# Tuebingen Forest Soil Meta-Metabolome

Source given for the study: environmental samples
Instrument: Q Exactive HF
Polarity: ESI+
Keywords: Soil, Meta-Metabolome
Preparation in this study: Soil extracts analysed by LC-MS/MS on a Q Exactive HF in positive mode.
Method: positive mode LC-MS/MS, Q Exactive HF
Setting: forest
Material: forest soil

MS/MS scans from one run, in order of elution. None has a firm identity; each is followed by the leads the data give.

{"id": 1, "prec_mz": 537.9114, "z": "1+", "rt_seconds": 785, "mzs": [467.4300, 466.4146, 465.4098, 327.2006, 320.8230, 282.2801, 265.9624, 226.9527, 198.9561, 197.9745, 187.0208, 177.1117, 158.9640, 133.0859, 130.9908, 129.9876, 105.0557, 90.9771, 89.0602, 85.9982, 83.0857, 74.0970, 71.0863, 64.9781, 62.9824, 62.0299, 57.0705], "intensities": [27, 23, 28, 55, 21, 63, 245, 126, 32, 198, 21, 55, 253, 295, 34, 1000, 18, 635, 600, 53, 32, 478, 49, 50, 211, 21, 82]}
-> Reads as inorganic or metal-containing ion. (p = 0.80)

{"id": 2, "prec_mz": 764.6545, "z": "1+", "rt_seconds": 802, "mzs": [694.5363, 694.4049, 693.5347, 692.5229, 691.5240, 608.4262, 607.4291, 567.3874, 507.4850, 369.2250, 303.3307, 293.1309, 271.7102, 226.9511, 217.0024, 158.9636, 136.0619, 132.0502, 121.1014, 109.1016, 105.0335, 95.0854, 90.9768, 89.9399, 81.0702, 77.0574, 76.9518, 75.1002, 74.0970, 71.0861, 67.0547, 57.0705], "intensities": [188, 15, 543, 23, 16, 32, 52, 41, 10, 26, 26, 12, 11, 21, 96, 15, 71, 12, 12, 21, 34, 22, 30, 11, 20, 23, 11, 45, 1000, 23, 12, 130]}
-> Small ions: 136.0619 C5H6N5+, 74.0970 C4H12N+.

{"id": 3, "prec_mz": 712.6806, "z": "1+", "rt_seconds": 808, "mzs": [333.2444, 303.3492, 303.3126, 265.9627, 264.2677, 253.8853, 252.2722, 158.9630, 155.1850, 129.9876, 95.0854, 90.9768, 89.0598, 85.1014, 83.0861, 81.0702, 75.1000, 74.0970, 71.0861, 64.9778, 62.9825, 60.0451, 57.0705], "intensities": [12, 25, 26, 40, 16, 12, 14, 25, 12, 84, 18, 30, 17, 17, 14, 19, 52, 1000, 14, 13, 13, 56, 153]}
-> Tentative formulas, best first: C44H90NO5+ 0.85. Small ions: 74.0970 C4H12N+, 57.0705 C4H9+.
